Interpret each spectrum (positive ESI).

{"spectrum": "S1", "parent_mz": 608.3856, "mzs": [87.0449,89.0602,133.0857,134.0890,175.0987,177.1121,221.1381,265.1645,309.1905,327.1963,547.3379,591.3554,592.3630,608.3860], "intensities": [16,100,92,10,17,73,25,26,13,10,18,96,19,68], "ann": ["C4H7O2+","C4H9O2+","C6H13O3+","","C11H13NO+•","C8H17O4+","C10H21O5+","C12H25O6+","C14H29O7+","","","C26H55O14+ (loss of NH3)","","precursor"]}
Annotation: Likely HO-PEG13-OH, OCCOCCOCCOCCOCCOCCOCCOCCOCCOCCOCCOCCOCCO (C26H54O14, [M+NH4]+). Class: Organooxygen compounds. (p = 0.85). tR 1.0 min.
Candidates for C26H54O14 [M+NH4]+, with the chance of each: HO-PEG13-OH, OCCOCCOCCOCCOCCOCCOCCOCCOCCOCCOCCOCCOCCO (0.85); none of these (0.15)

{"spectrum": "S2", "parent_mz": 323.1596, "mzs": [103.0449,117.9748,124.0749,136.0754,140.0750,153.0418,164.0704,165.0733,182.0821,183.0848,204.0285,205.0131,233.0613,275.0489], "intensities": [7,6,41,46,10,8,66,13,100,15,7,17,10,6], "ann": ["","","C7H10NO+","C8H10NO+","","","C9H10NO2+","","","","","","",""]}
Annotation: C16H23N2O5+; most likely C16H22N2O5 as [M+H]+. No structure assigned. This scan alone may not settle the call. (p = 0.73). tR 1.0 min.

{"spectrum": "S3", "parent_mz": 547.3320, "mzs": [87.0441,89.0595,90.0624,103.0381,107.0688,131.0705,133.0858,134.0896,175.0954,177.1119,178.1141,221.1380,265.1648,547.3322], "intensities": [9,90,5,4,4,5,100,6,5,48,3,8,3,13], "ann": ["C4H7O2+","C4H9O2+","","C4H7O3+","","C6H11O3+","C6H13O3+","","C8H15O4+","C8H17O4+","","C10H21O5+","","precursor"]}
Annotation: Likely dodecaethylene glycol, OCCOCCOCCOCCOCCOCCOCCOCCOCCOCCOCCOCCO (C24H50O13, [M+H]+). Class: Organooxygen compounds. (p = 0.71). tR 1.0 min.
Candidates for C24H50O13 [M+H]+, with the chance of each: dodecaethylene glycol, OCCOCCOCCOCCOCCOCCOCCOCCOCCOCCOCCOCCO (0.71); none of these (0.29)

{"spectrum": "S4", "parent_mz": 547.3321, "mzs": [87.0437,89.0597,90.0630,107.0699,131.0701,133.0857,134.0891,175.0954,177.1116,178.1147,221.1387,265.1637,503.3053,547.3331], "intensities": [10,93,4,4,6,100,5,4,45,4,9,3,2,13], "ann": ["C4H7O2+","C4H9O2+","","","C6H11O3+","C6H13O3+","","","C8H17O4+","","C10H21O5+","","","precursor"]}
Annotation: Likely dodecaethylene glycol, OCCOCCOCCOCCOCCOCCOCCOCCOCCOCCOCCOCCO (C24H50O13, [M+H]+). Class: Organooxygen compounds. (p = 0.70). tR 1.0 min.
Candidates for C24H50O13 [M+H]+, with the chance of each: dodecaethylene glycol, OCCOCCOCCOCCOCCOCCOCCOCCOCCOCCOCCOCCO (0.70); none of these (0.30)

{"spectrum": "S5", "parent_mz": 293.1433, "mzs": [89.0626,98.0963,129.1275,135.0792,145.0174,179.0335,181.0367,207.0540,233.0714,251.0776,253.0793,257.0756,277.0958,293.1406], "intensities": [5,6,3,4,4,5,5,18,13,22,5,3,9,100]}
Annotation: Fragments with one fitting formula: 129.1275 C8H17O+, 98.0963 C6H12N+. No formula scored well. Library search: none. tR 1.0 min.

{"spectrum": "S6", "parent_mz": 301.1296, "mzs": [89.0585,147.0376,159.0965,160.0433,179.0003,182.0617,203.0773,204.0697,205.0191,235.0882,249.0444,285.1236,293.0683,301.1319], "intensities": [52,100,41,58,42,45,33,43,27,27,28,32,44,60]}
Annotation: No formula scored well. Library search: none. tR 1.1 min.

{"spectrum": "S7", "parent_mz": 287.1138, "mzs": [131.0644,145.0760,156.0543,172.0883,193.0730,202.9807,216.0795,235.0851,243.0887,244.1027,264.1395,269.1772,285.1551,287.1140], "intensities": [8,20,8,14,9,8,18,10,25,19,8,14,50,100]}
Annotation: Tentative composition C14H15N4O3+. tR 1.0 min.

{"spectrum": "S8", "parent_mz": 208.0964, "mzs": [80.0502,101.0586,120.0805,121.0840,124.0712,128.9865,129.0715,129.1274,131.0521,135.0441,162.0923,166.0858,189.0467,208.0989], "intensities": [5,5,100,16,6,7,6,5,5,10,21,39,5,10], "ann": ["C5H6N+","C5H9O2+","C8H10N+ phenylalanine immonium","","","","","","","C8H7O2+ (loss of C3H7NO)","","C9H12NO2+ (loss of C2H2O)","","precursor"]}
Annotation: Likely N-acetylphenylalanine, CC(=O)NC(Cc1ccccc1)C(=O)O (C11H13NO3, [M+H]+). Class: Carboxylic acids and derivatives. This scan alone may not settle the call. (p = 0.86). tR 1.0 min.
Candidates for C11H13NO3 [M+H]+, with the chance of each: N-acetylphenylalanine, CC(=O)NC(Cc1ccccc1)C(=O)O (0.86); none of these (0.14)

{"spectrum": "S9", "parent_mz": 323.1595, "mzs": [96.0815,113.9726,122.0570,124.0749,125.0806,136.0752,137.0744,138.0885,164.0691,165.0736,182.0810,183.0818,245.1275,313.1400], "intensities": [10,6,7,42,12,64,10,10,73,10,100,15,6,5], "ann": ["C6H10N+","","","C7H10NO+","","C8H10NO+","","","","","C9H12NO3+","","C14H17N2O2+ (loss of C2H6O3)",""]}
Annotation: C16H23N2O5+; most likely C16H22N2O5 as [M+H]+. No structure assigned. This scan alone may not settle the call. (p = 0.72). tR 1.0 min.

{"spectrum": "S10", "parent_mz": 323.1592, "mzs": [89.0593,124.0760,134.9730,136.0747,137.0799,160.0406,164.0713,165.0688,182.0543,182.0807,183.0841,192.9998,195.9989,293.0773], "intensities": [5,31,5,46,14,5,100,6,10,99,18,5,5,7], "ann": ["C4H9O2+","C7H10NO+","","C8H10NO+","","","C9H10NO2+","C13H9+","","C9H12NO3+","","","",""]}
Annotation: C16H23N2O5+; most likely C16H22N2O5 as [M+H]+. No structure assigned. This scan alone may not settle the call. (p = 0.70). tR 1.0 min.

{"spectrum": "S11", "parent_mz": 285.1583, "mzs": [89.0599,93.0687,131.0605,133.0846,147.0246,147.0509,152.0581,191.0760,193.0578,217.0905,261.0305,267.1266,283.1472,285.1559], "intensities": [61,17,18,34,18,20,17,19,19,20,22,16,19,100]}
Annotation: Fragments with one fitting formula: 131.0605 C8H7N2+, 89.0599 C4H9O2+. Commonly read as 89.0599 (polyethylene glycol unit), though other structures fit. No formula scored well. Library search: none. tR 1.1 min.

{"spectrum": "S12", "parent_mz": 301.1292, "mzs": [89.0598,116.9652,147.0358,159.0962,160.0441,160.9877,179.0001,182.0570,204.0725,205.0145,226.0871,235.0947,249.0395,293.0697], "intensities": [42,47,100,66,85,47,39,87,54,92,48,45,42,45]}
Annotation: Fragments with one fitting formula: 89.0598 C4H9O2+. Commonly read as 89.0598 (polyethylene glycol unit), though other structures fit. No formula scored well. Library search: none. tR 1.0 min.

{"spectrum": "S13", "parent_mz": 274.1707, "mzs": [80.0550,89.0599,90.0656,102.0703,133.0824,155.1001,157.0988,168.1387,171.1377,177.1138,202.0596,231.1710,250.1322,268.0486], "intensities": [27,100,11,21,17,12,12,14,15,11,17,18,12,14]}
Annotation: No formula scored well. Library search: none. tR 1.0 min.

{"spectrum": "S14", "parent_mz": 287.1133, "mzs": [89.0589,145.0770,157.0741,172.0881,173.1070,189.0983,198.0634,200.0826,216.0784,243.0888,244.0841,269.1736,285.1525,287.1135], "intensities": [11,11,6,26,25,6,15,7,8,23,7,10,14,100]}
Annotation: [M+H]+ of C14H14N4O3; best candidate, uncertain: 10-(2-hydroxyethyl)-7,8-dimethylbenzo[g]pteridine-2,4-dione, Cc1cc2nc3c(=O)[nH]c(=O)nc-3n(CCO)c2cc1C. tR 1.0 min.

{"spectrum": "S15", "parent_mz": 323.1594, "mzs": [124.0760,125.0762,136.0763,147.0399,160.0510,164.0712,165.0723,178.9975,182.0799,183.0850,205.0168,260.1075,306.1320,321.1581], "intensities": [48,7,49,15,6,85,14,7,100,12,14,6,7,6], "ann": ["C7H10NO+","","C8H10NO+","C4H7N2O4+","","C9H10NO2+","","","C9H12NO3+","","","","C16H20NO5+ (loss of NH3)",""]}
Annotation: C16H23N2O5+; most likely C16H22N2O5 as [M+H]+. No structure assigned. This scan alone may not settle the call. (p = 0.73). tR 1.0 min.

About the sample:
Organism or sample type: Homo sapiens
Mass spectrometer: maXis
Study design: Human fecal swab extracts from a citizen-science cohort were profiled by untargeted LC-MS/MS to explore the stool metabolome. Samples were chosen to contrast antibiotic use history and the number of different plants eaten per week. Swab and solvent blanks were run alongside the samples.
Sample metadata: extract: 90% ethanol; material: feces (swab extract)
Project: AMG 500 09202016
